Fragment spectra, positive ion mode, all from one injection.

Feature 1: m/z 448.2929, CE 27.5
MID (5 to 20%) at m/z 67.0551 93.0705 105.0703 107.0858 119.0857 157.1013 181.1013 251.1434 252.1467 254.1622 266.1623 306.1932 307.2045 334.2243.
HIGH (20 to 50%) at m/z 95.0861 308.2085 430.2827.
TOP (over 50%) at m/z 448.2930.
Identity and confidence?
Neutral losses: H2O to 430.2827. Small ions: 157.1013 C12H13+, 119.0857 C9H11+, 107.0858 C8H11+, 105.0703 C8H9+, 95.0861 C7H11+, 93.0705 C7H9+. Formula: undetermined. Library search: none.

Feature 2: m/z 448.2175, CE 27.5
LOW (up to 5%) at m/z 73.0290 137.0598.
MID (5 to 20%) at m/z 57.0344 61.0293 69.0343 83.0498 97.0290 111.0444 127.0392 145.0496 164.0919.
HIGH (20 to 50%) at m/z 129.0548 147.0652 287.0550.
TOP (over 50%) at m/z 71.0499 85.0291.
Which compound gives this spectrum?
[M+NH4]+ of C20H30O10; a weak lead is CC1OC(OC2C(O)C(CO)OC(OCCc3ccccc3)C2O)C(O)C(O)C1O or something close to it. Likely class: Organooxygen compounds. Estimated probability 0.52.
Chance of each structure for C20H30O10 [M+NH4]+: 2-Phenylethyl D-rutinoside, CC1OC(OCC2OC(OCCc3ccccc3)C(O)C(O)C2O)C(O)C(O)C1O 30%; CC1OC(OC2C(O)C(CO)OC(OCCc3ccccc3)C2O)C(O)C(O)C1O 5%; CC1OC(OC2C(OCCc3ccccc3)OC(CO)C(O)C2O)C(O)C(O)C1O 4%; other 61%
Annotated peaks: 164.0919 C6H14NO4+; 147.0652 C6H11O4+; 145.0496 C6H9O4+; 137.0598 C8H9O2+; 129.0548 C6H9O3+; 127.0392 C6H7O3+; 111.0444 C6H7O2+; 97.0290 C5H5O2+; 85.0291 C4H5O2+; 83.0498 C5H7O+; 73.0290 C3H5O2+; 71.0499 C4H7O+; 69.0343 C4H5O+; 61.0293 C2H5O2+; 57.0344 C3H5O+

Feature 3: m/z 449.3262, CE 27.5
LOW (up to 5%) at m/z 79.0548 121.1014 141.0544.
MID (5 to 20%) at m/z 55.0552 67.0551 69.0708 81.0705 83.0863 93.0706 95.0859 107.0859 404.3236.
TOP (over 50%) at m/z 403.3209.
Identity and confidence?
Best ion formula, uncertain: C27H45O5+. Estimated probability 0.86.
Chance of each structure for C27H44O5 [M+H]+: CCCCCCCCC=CCCCCCCCC=C1CC(C=CC(=O)OC)(CO)OC1=O 18%; other 82%
Annotated peaks: 403.3209 C26H43O3+ loss of CH2O2; 141.0544 C7H9O3+; 121.1014 C9H13+; 107.0859 C8H11+; 95.0859 C7H11+; 93.0706 C7H9+; 83.0863 C6H11+; 81.0705 C6H9+; 79.0548 C6H7+; 69.0708 C5H9+; 67.0551 C5H7+; 55.0552 C4H7+

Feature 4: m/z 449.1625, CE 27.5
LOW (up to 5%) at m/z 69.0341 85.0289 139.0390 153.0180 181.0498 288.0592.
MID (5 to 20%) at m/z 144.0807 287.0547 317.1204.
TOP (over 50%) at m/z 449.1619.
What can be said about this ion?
Neutral losses: C5H8O4 to 317.1204. Small ions: 144.0807 C10H10N+. Formula: undetermined. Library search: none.

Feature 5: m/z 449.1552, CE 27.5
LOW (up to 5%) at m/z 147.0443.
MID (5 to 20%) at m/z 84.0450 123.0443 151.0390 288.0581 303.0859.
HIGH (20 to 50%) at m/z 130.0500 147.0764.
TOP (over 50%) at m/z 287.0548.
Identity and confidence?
Tentative formulas, best first: C21H25N2O9+ 0.81. The first would be C21H24N2O9 as [M+H]+. Under C21H25N2O9+: assigned ions: 303.0859 C16H15O6+, 287.0548 C15H11O6+, 151.0390 C8H7O3+, 147.0764 C5H11N2O3+, 147.0443 C9H7O2+, 130.0500 C5H8NO3+, 123.0443 C7H7O2+, 84.0450 C4H6NO+. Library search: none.

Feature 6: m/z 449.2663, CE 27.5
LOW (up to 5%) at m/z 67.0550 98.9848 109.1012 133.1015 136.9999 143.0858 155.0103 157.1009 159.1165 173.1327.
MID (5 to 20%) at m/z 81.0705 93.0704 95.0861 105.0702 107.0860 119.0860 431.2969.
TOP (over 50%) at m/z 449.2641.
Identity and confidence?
Small ions: 173.1327 C13H17+, 157.1009 C12H13+, 143.0858 C11H11+, 133.1015 C10H13+, 119.0860 C9H11+, 109.1012 C8H13+, 107.0860 C8H11+, 105.0702 C8H9+, 95.0861 C7H11+, 93.0704 C7H9+, 81.0705 C6H9+. Formula: undetermined. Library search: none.

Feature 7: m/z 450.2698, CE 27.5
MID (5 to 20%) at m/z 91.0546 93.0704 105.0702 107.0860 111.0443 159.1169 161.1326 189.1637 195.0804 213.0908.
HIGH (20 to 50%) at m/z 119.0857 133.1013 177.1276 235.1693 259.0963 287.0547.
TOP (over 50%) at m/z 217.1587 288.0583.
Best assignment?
Best ion formula, uncertain: C21H40NO9+. Estimated probability 0.89.
Chance of each structure for C21H36O9 [M+NH4]+: CC(CO)C1C2COC1C(O)C1(C)C(COC3OC(CO)C(O)C(O)C3O)CCC21 8%; CC(C)C1(O)C2COC1C(O)C1(C)C(COC3OC(CO)C(O)C(O)C3O)CCC21 3%; other 89%
Annotated peaks: 235.1693 C15H23O2+; 217.1587 C15H21O+; 213.0908 C14H13O2+; 195.0804 C14H11O+; 189.1637 C14H21+; 177.1276 C12H17O+; 161.1326 C12H17+; 159.1169 C12H15+; 133.1013 C10H13+; 119.0857 C9H11+; 111.0443 C6H7O2+; 107.0860 C8H11+; 105.0702 C8H9+; 93.0704 C7H9+; 91.0546 C7H7+

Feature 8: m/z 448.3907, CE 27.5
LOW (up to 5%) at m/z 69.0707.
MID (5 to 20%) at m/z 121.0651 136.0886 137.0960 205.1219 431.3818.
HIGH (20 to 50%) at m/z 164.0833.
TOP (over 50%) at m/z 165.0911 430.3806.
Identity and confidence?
Neutral losses: H2O to 430.3806. Tentative formulas, best first: C27H50N3O2+ 0.70. The first would be C27H49N3O2 as [M+H]+. Under C27H50N3O2+: main product ions: 430.3806 C27H48N3O+, 205.1219 C13H17O2+, 165.0911 C10H13O2+, 137.0960 C9H13O+, 121.0651 C8H9O+, 69.0707 C5H9+. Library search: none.

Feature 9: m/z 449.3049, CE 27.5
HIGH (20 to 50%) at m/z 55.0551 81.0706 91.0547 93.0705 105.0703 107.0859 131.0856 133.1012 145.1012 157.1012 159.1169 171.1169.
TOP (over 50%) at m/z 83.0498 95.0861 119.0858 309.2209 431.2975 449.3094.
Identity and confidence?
Small ions: 171.1169 C13H15+, 159.1169 C12H15+, 157.1012 C12H13+, 145.1012 C11H13+, 133.1012 C10H13+, 131.0856 C10H11+, 119.0858 C9H11+, 107.0859 C8H11+, 105.0703 C8H9+, 95.0861 C7H11+, 93.0705 C7H9+, 91.0547 C7H7+. Possible markers: 91.0547 (benzyl or tropylium). Formula: undetermined. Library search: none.

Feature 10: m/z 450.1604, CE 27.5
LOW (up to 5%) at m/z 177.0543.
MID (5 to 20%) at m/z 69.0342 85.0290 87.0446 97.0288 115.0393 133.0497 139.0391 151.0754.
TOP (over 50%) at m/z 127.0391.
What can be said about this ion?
[M+NH4]+ of C18H24O12; a weak lead is O=C(O)c1ccc(OC2OC(COC3OCC(O)(CO)C3O)C(O)C(O)C2O)cc1 or something close to it. Estimated probability 0.51.
Chance of each structure for C18H24O12 [M+NH4]+: Apiosylglucosyl 4-hydroxybenzoate, O=C(OC1OC(COC2OCC(O)(CO)C2O)C(O)C(O)C1O)c1ccc(O)cc1 15%; O=C(O)c1ccc(OC2OC(COC3OCC(O)(CO)C3O)C(O)C(O)C2O)cc1 9%; O=C(O)c1ccc(OC2OC(CO)C(O)C(O)C2OC2OCC(O)(CO)C2O)cc1 (in silico) 3%; other 73%
Annotated peaks: 177.0543 C10H9O3+; 151.0754 C9H11O2+; 139.0391 C7H7O3+; 133.0497 C5H9O4+; 127.0391 C6H7O3+; 115.0393 C5H7O3+; 97.0288 C5H5O2+; 87.0446 C4H7O2+; 85.0290 C4H5O2+; 69.0342 C4H5O+

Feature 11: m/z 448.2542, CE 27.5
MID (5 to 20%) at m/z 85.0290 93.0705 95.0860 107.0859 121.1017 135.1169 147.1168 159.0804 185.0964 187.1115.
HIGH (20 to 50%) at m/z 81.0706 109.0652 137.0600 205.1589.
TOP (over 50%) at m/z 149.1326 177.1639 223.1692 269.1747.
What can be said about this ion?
C21H38NO9+; most likely C21H34O9 as [M+NH4]+. No structure assigned. Estimated probability 0.75.
Annotated peaks: 269.1747 C15H25O4+; 223.1692 C14H23O2+; 205.1589 C14H21O+; 187.1115 C13H15O+; 185.0964 C13H13O+; 177.1639 C13H21+; 159.0804 C11H11O+; 149.1326 C11H17+; 147.1168 C11H15+; 137.0600 C8H9O2+; 135.1169 C10H15+; 121.1017 C9H13+; 109.0652 C7H9O+; 107.0859 C8H11+; 95.0860 C7H11+; 93.0705 C7H9+; 85.0290 C4H5O2+; 81.0706 C6H9+

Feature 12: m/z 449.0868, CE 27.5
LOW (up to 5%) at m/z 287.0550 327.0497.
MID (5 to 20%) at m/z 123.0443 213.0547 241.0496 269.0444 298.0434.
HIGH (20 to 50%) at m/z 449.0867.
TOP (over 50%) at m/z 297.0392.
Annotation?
[M+H]+ of C24H16O9, probably Mururin A, O=c1cc2oc3cc4c(c5oc(O)cc(c2cc1O)c35)CC(O)C(c1ccc(O)c(O)c1)O4. Likely class: Flavonoids. Estimated probability 0.77.
Chance of each structure for C24H16O9 [M+H]+: Mururin A, O=c1cc2oc3cc4c(c5oc(O)cc(c2cc1O)c35)CC(O)C(c1ccc(O)c(O)c1)O4 77%; other 23%
Annotated peaks: 449.0867 C24H17O9+ precursor; 327.0497 C17H11O7+; 297.0392 C16H9O6+; 287.0550 C15H11O6+; 269.0444 C15H9O5+; 241.0496 C14H9O4+; 213.0547 C13H9O3+; 123.0443 C7H7O2+

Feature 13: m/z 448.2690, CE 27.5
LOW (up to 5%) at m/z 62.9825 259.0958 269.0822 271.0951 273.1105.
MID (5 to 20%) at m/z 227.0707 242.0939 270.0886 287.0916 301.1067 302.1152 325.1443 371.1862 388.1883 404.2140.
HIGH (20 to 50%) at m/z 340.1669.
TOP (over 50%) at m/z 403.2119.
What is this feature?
Best ion formula, uncertain: C25H38NO6+. Estimated probability 0.81.
Annotated peaks: 403.2119 C23H31O6+ loss of C2H7N; 371.1862 C22H27O5+ loss of C3H11NO; 302.1152 C17H18O5+•; 227.0707 C14H11O3+

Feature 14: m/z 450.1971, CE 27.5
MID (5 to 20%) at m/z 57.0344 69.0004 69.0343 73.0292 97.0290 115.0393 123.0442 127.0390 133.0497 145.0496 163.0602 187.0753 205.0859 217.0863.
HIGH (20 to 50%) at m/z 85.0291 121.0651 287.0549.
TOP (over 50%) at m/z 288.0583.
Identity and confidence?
Composition C19H32NO11+; not identified further. Estimated probability 1.00.
Annotated peaks: 217.0863 C13H13O3+; 205.0859 C12H13O3+; 187.0753 C12H11O2+; 163.0602 C6H11O5+; 145.0496 C6H9O4+; 133.0497 C5H9O4+; 127.0390 C6H7O3+; 123.0442 C7H7O2+; 121.0651 C8H9O+; 115.0393 C5H7O3+; 97.0290 C5H5O2+; 85.0291 C4H5O2+; 73.0292 C3H5O2+; 69.0343 C4H5O+; 57.0344 C3H5O+

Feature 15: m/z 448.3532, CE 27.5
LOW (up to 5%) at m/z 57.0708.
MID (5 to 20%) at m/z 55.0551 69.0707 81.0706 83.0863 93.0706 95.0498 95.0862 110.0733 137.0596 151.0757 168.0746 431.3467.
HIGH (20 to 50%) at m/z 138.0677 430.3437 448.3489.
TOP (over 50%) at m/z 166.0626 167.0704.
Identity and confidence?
Neutral losses: H2O to 430.3437. Small ions: 151.0757 C9H11O2+, 95.0862 C7H11+, 95.0498 C6H7O+. Formula: undetermined. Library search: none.

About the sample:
Species named by the depositors: Schisandra chinensis
Acquired on: Q Exactive
Data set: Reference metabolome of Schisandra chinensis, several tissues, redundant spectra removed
